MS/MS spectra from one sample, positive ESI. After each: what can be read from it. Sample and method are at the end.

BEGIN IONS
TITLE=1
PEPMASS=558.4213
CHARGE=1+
87.0441 10 C4H7O2+
89.0598 4 C4H9O2+
97.0650 2
99.0803 4 C6H11O+
101.0961 5 C6H13O+
115.0754 13 C6H11O2+
117.0911 100 C6H13O2+
175.1331 39 C9H19O3+
233.1752 15 C12H25O4+
291.2169 4 C15H31O5+
END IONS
[M+NH4]+ of C27H56O10; best candidate, uncertain: PPG (9), CC(O)COC(C)COC(C)COC(C)COC(C)COC(C)COC(C)COC(C)COC(C)CO. Likely class: Organooxygen compounds. Estimated probability 0.67. Elutes at 511 s.
Chance of each structure for C27H56O10 [M+NH4]+: 0.67 PPG (9), CC(O)COC(C)COC(C)COC(C)COC(C)COC(C)COC(C)COC(C)COC(C)CO | 0.33 not listed

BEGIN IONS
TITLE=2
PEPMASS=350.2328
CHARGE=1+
119.0857 3 C9H11+
187.1123 3 C13H15O+ (C7H17NO3 lost)
241.1591 3 C17H21O+ (C3H11NO3 lost)
259.1698 3 C17H23O2+ (C3H9NO2 lost)
269.1550 4
287.1646 29 C18H23O3+ (C2H9NO lost)
287.1997 3
305.1729 4
309.1446 3
315.1593 7
315.1961 7 C20H27O3+ (H2O + NH3 lost)
333.1700 15
333.2064 6 C20H29O4+ (NH3 lost)
350.2331 100 C20H32NO4+ (precursor)
END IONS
C20H32NO4+; most likely C20H28O4 as [M+NH4]+. No structure assigned. Estimated probability 0.80. Elutes at 511 s.

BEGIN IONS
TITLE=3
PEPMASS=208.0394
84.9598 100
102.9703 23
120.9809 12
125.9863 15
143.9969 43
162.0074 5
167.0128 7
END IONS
Likely calcium adduct ion: CaC7H10N3O2+. Estimated probability 0.80. Elutes at 513 s.

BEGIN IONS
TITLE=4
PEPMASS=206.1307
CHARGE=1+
81.0701 10 C6H9+ (C4H12ClNO lost)
83.0857 12 C6H11+ (C4H10ClNO lost)
93.0700 12 C7H9+ (C3H12ClNO lost)
95.0856 11 C7H11+ (C3H10ClNO lost)
97.0649 18 C6H9O+ (C4H12ClN lost)
100.0758 15 C5H10NO+ (C5H11Cl lost)
107.0856 17 C8H11+ (C2H10ClNO lost)
111.0805 9 C7H11O+ (C3H10ClN lost)
111.1169 16 C8H15+ (C2H6ClNO lost)
114.0915 12 C6H12NO+ (C4H9Cl lost)
135.1169 37
153.1275 26
170.1540 14 C10H20NO+ (HCl lost)
206.1309 100 C10H21ClNO+ (precursor)
END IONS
Best ion formula, uncertain: C10H21ClNO+. Estimated probability 0.80. Elutes at 516 s.

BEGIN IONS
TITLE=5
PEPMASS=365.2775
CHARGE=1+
107.0854 12 C8H11+
109.1013 9 C8H13+
126.0526 55 C4H9NNaO2+
159.1170 10 C12H15+
171.1165 13 C13H15+ (C6H23N2NaO3 lost)
232.0755 17
240.2322 28 C15H30NO+ (C4H8NNaO2 lost)
262.2146 49 C15H29NNaO+ (C4H9NO2 lost)
307.2721 64 C17H36N2NaO+ (C2H2O2 lost)
329.2116 10
330.1793 15
347.1866 10
348.1882 16
365.2794 100 C19H38N2NaO3+ (precursor)
END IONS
Tentatively Lauramidopropyl betaine, CCCCCCCCCCCC(=O)NCCC[N+](C)(C)CC(=O)[O-] or a related isomer (C19H38N2O3, [M+Na]+). Likely class: Carboxylic acids and derivatives. Estimated probability 0.58. Elutes at 517 s.
Chance of each structure for C19H38N2O3 [M+Na]+: 0.58 Lauramidopropyl betaine, CCCCCCCCCCCC(=O)NCCC[N+](C)(C)CC(=O)[O-] | 0.42 not listed

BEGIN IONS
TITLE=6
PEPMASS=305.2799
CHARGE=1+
95.0856 7 C7H11+
113.0598 85 C6H9O2+ (C10H28N2O lost)
114.0631 55
119.0857 7 C9H11+ (C7H26N2O3 lost)
133.1010 6 C10H13+ (C6H24N2O3 lost)
161.1330 7 C12H17+ (C4H20N2O3 lost)
196.1697 13
205.1229 5
228.1961 100 C13H26NO2+ (C3H11NO lost)
241.1594 6
241.2275 10 C14H29N2O+ (C2H8O2 lost)
245.1534 8
259.1697 6
287.1644 15
END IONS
Best ion formula, uncertain: C16H37N2O3+. Another ion of the same compound would help confirm this. Estimated probability 0.86. Elutes at 517 s.

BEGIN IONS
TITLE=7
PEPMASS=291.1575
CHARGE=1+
81.0701 3 C6H9+
119.0856 3 C9H11+ (C6H13NaO4 lost)
133.1015 3 C10H13+ (C5H11NaO4 lost)
147.1172 3 C11H15+ (C4H9NaO4 lost)
171.1164 4 C13H15+ (C2H9NaO4 lost)
173.1327 3 C13H17+ (C2H7NaO4 lost)
227.1432 3
231.1391 3 C15H19O2+ (H5NaO2 lost)
231.1743 3
245.1529 4
245.1901 2
273.1496 5
273.1854 13
291.1573 100 C15H24NaO4+ (precursor)
END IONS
Best ion formula, uncertain: C15H24NaO4+. Another ion of the same compound would help confirm this. Estimated probability 0.79. Elutes at 519 s.

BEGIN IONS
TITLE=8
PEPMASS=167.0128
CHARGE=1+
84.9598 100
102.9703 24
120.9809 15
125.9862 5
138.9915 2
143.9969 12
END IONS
Likely inorganic or metal-containing ion. Estimated probability 0.80. Elutes at 521 s.

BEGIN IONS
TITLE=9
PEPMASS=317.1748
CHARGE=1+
107.0856 11 C8H11+
145.1013 12 C11H13+ (C8H12O4 lost)
157.1012 11 C12H13+ (C7H12O4 lost)
159.1171 10 C12H15+ (C7H10O4 lost)
171.1172 15 C13H15+ (C6H10O4 lost)
173.1332 10 C13H17+ (C6H8O4 lost)
211.1482 10 C16H19+ (C3H6O4 lost)
253.1587 10 C18H21O+ (CH2O2 + H2O lost)
257.1540 14 C17H21O2+ (C2H4O2 lost)
271.1696 31 C18H23O2+ (CH2O2 lost)
281.1538 12 C19H21O2+ (2 H2O lost)
299.1642 30 C19H23O3+ (H2O lost)
299.2005 23
317.1747 100 C19H25O4+ (precursor)
END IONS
C19H25O4+; most likely C19H24O4 as [M+H]+. No structure assigned. Estimated probability 0.73. Elutes at 522 s.

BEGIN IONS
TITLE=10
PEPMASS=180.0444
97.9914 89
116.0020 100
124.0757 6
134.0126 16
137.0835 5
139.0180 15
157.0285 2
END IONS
Likely calcium adduct ion: CaC6H10N3O+. Estimated probability 0.90. Elutes at 524 s.

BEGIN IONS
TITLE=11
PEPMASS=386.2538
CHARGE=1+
87.0442 32 C4H7O2+
89.0597 3
109.1010 2
121.0649 33 C8H9O+
133.0859 3
163.0755 11 C10H11O2+
177.1274 50 C12H17O+ (piece *Cc1cc(C)c(O)c(C(C)(C)C)c1)
207.1017 100 C12H15O3+ (C8H21NO3 lost)
219.1383 4
263.1647 18
313.1642 14 C16H25O6+ (piece *c1cc(CCC(=O)OCCOCCOCCO)cc(C)c1O)
345.1694 7
345.2045 3
END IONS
Likely Cc1cc(CCC(=O)OCCOCCOCCO)cc(C(C)(C)C)c1O (C20H32O6, [M+NH4]+). Likely class: Benzene and substituted derivatives. Estimated probability 0.80. Elutes at 531 s.
Chance of each structure for C20H32O6 [M+NH4]+: 0.80 Cc1cc(CCC(=O)OCCOCCOCCO)cc(C(C)(C)C)c1O | 0.20 not listed

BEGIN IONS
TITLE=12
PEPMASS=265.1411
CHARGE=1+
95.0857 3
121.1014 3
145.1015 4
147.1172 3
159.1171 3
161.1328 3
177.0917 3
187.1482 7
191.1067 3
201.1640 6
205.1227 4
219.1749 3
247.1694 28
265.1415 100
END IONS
Best ion formula, uncertain: C13H22NaO4+. Elutes at 537 s.

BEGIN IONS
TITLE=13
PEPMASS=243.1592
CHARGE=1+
81.0701 20 C6H9+ (C7H14O4 lost)
105.0700 13 C8H9+ (C5H14O4 lost)
119.0857 15 C9H11+ (C4H12O4 lost)
121.1012 11 C9H13+ (C4H10O4 lost)
123.1169 17 C9H15+ (C4H8O4 lost)
133.1012 12 C10H13+ (C3H10O4 lost)
147.1169 81 C11H15+ (C2H8O4 lost)
157.1012 14 C12H13+ (CH10O4 lost)
165.1275 37 C11H17O+ (C2H6O3 lost)
175.1120 20 C12H15O+ (CH8O3 lost)
189.1637 11
193.1226 13 C12H17O2+ (CH6O2 lost)
226.0813 16
229.1437 100 C12H21O4+ (CH2 lost)
END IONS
Tentatively the lipid FA 12:2;O2 methyl ester (C13H22O4, [M+H]+). Estimated probability 0.54. Elutes at 538 s.

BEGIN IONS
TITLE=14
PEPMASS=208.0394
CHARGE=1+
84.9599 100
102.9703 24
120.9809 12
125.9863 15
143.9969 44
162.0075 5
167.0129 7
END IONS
Likely calcium adduct ion: CaC7H10N3O2+. Estimated probability 0.80. Elutes at 540 s.

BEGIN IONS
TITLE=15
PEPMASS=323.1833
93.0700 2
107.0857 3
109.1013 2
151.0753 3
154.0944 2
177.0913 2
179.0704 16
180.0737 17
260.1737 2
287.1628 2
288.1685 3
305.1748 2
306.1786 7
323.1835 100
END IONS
Best ion formula, uncertain: C16H28NaO5+. Another ion of the same compound would help confirm this. Elutes at 544 s.

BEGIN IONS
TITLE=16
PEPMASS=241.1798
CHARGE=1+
81.0701 22 C6H9+ (C8H16O3 lost)
93.0700 17 C7H9+ (C7H16O3 lost)
95.0855 25 C7H11+ (C7H14O3 lost)
97.0649 24 C6H9O+ (C8H16O2 lost)
105.0700 18 C8H9+ (C6H16O3 lost)
107.0855 15 C8H11+ (C6H14O3 lost)
121.1013 32 C9H13+ (C5H12O3 lost)
131.0857 27 C10H11+ (C4H14O3 lost)
145.1013 23 C11H13+ (C3H12O3 lost)
147.1169 71 C11H15+ (C3H10O3 lost)
187.1482 73 C14H19+ (3 H2O lost)
200.2374 48
205.1589 18 C14H21O+ (2 H2O lost)
223.1695 100 C14H23O2+ (H2O lost)
END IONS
Tentatively the lipid FA 14:2;O (C14H24O3, [M+H]+). Estimated probability 0.51. Elutes at 548 s.

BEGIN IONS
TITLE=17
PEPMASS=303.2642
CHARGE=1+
81.0700 3
83.0857 2
95.0856 3
107.0855 3
121.1011 2
163.1482 8 C12H19+ (C4H16N2O3 lost)
173.1327 4
180.1748 11
181.1589 5
198.1853 2
208.1697 2
226.1804 100 C13H24NO2+ (C3H11NO lost)
258.2066 16 C14H28NO3+ (C2H7N lost)
259.1905 11
END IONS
Best ion formula, uncertain: C16H35N2O3+. Estimated probability 0.60. Elutes at 549 s.

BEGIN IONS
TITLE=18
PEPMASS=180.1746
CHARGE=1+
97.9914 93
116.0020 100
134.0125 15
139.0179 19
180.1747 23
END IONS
Ion formula C12H22N+; adduct and structure open. This scan alone may not settle the call. Much of the strong signal is not assigned to this ion. Elutes at 550 s.

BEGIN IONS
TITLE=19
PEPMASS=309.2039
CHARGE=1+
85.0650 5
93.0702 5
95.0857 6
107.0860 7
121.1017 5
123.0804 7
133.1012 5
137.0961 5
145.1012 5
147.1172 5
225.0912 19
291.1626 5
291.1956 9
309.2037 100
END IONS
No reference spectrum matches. No formula scored well. Fragments with one fitting formula: 107.0860 C8H11+, 95.0857 C7H11+, 93.0702 C7H9+, 85.0650 C5H9O+. Elutes at 552 s.

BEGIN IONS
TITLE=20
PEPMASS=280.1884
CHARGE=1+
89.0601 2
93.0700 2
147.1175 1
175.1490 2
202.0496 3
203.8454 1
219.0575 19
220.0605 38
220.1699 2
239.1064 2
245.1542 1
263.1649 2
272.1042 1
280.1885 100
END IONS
Ion formula C14H27NNaO3+; adduct and structure open. Another ion of the same compound would help confirm this. Elutes at 552 s.

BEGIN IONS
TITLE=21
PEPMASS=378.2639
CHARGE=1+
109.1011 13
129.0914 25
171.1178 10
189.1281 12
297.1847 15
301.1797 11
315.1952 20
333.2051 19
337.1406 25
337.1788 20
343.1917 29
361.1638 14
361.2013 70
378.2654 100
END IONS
Best ion formula, uncertain: C22H36NO4+. Elutes at 555 s.

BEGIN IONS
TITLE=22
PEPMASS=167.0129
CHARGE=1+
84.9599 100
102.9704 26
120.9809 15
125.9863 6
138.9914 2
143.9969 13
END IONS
Likely inorganic or metal-containing ion. Estimated probability 0.80. Elutes at 557 s.

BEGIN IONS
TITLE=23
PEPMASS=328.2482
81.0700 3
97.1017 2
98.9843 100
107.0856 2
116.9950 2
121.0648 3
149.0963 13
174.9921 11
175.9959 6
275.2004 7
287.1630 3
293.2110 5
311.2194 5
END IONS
Best ion formula, uncertain: C18H34NO4+. Another ion of the same compound would help confirm this. Much of the strong signal is not assigned to this ion. Elutes at 560 s.

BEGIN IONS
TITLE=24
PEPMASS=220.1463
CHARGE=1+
81.0701 10 C6H9+ (C5H14ClNO lost)
83.0857 35 C6H11+ (C5H12ClNO lost)
93.0699 12 C7H9+ (C4H14ClNO lost)
95.0856 10 C7H11+ (C4H12ClNO lost)
97.0648 14 C6H9O+ (C5H14ClN lost)
100.0757 13 C5H10NO+ (C6H13Cl lost)
107.0855 13 C8H11+ (C3H12ClNO lost)
111.0805 15 C7H11O+ (C4H12ClN lost)
114.0914 14 C6H12NO+ (C5H11Cl lost)
121.1012 9
149.1326 42
167.1432 23
184.1697 19 C11H22NO+ (HCl lost)
220.1466 100 C11H23ClNO+ (precursor)
END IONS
Best ion formula, uncertain: C11H23ClNO+. Estimated probability 0.78. Elutes at 564 s.

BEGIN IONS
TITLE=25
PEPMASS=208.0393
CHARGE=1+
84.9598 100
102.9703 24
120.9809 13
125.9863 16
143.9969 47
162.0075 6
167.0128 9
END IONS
Likely calcium adduct ion: CaC7H10N3O2+. Estimated probability 0.80. Elutes at 567 s.

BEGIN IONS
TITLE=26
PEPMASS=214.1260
85.1013 3
95.0492 13 C6H7O+ (C5H13NS lost)
102.0009 100 C3H4NOS+ (C8H16 lost)
141.0005 26
150.0145 5
158.0272 12
214.1260 41 C11H20NOS+ (precursor)
END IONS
Likely Octhilinone, CCCCCCCCn1sccc1=O (C11H19NOS, [M+H]+). Likely class: Heteroaromatic compounds. Estimated probability 0.89. Elutes at 567 s.
Chance of each structure for C11H19NOS [M+H]+: 0.89 Octhilinone, CCCCCCCCn1sccc1=O | 0.11 not listed

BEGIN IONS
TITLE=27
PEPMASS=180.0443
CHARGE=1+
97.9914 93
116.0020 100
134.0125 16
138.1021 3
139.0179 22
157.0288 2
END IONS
Likely calcium adduct ion: CaC6H10N3O+. Estimated probability 0.79. Elutes at 568 s.

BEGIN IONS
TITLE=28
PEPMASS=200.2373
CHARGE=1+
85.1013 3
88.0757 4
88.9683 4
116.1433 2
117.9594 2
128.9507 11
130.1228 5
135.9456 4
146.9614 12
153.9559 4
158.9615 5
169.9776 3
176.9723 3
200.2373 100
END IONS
Best ion formula, uncertain: C13H30N+. This scan alone may not settle the call. Elutes at 577 s.

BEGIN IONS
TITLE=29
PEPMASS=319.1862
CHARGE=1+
81.0701 12 C6H9+
83.0493 40 C5H7O+
83.0858 13 C6H11+
84.0446 80 C4H6NO+
85.0651 8 C5H9O+
86.0602 31 C4H8NO+
107.0856 31 C8H11+
112.0880 10
115.0391 13 C5H7O3+
122.1090 36
123.1168 100 C9H15+ (C5H12N2O6 lost)
125.0961 55 C8H13O+ (C6H14N2O5 lost)
140.1197 12
170.1176 30 C9H16NO2+ (C5H11NO4 lost)
END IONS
C14H27N2O6+; most likely C14H23NO6 as [M+NH4]+. No structure assigned. Likely class: Fatty Acyls. Another ion of the same compound would help confirm this. Estimated probability 0.90. Elutes at 585 s.

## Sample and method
Source given for the study: environmental samples
Mass spectrometer: Q Exactive
This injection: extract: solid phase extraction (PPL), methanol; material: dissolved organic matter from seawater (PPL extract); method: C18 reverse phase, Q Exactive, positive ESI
Data set: Lab ETNP 2017 and 2018
Tags: DOM, marine metabolomes
